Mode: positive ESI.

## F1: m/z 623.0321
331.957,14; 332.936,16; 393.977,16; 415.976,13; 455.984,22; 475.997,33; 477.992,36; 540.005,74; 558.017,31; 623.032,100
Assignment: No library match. No formula scored well. It comes off at 1 s.

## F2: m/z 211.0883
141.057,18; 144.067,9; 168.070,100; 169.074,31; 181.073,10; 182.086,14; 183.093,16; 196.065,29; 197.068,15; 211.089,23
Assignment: Best ion formula, uncertain: C13H11N2O+. This scan alone may not settle the call. It comes off at 51 s.

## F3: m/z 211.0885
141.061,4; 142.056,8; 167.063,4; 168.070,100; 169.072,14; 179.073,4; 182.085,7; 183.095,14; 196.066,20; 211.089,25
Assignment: Ion formula C13H11N2O+; adduct and structure open. This scan alone may not settle the call. Much of the strong signal is not assigned to this ion. It comes off at 152 s.

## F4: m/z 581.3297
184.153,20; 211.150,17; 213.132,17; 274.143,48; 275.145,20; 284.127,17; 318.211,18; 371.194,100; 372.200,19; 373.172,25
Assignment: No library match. No formula scored well. It comes off at 173 s.

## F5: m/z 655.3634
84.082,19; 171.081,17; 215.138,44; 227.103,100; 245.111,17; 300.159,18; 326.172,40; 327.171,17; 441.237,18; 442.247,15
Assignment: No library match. No formula scored well. Small ions: 84.082 C5H10N+. Often a marker: 84.082 (lysine or pipecolate immonium); isomers are possible. It comes off at 210 s.

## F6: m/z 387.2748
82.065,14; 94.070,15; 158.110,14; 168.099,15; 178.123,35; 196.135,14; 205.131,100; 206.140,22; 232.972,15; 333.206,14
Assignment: Ion formula C20H36N4NaO2+; adduct and structure open. This scan alone may not settle the call. Confidence 0.94. It comes off at 225 s.
Assigned peaks: 82.065 C5H8N+; 168.099 C7H15NNaO2+; 178.123 C11H16NO+; 205.131 C10H18N2NaO+

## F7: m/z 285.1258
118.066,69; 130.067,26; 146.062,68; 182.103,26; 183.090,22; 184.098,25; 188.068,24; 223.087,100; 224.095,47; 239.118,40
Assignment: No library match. No formula scored well. Small ions: 118.066 C8H8N+. It comes off at 263 s.

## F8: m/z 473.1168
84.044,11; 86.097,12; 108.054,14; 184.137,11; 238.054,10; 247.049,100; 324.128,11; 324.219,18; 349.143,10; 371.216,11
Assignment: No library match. No formula scored well. Small ions: 86.097 C5H12N+, 84.044 C4H6NO+. It comes off at 296 s.

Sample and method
Species named by the depositors: Homo sapiens
Acquired on: maXis
Preparation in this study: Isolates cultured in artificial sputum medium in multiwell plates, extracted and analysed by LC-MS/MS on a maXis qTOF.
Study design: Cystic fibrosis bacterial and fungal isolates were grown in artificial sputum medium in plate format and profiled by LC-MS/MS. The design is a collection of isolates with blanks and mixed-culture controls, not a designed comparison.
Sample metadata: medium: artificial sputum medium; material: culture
Dataset: CF Strains ASM Media
Keywords: Cystic Fibrosis, isolates, pathogen
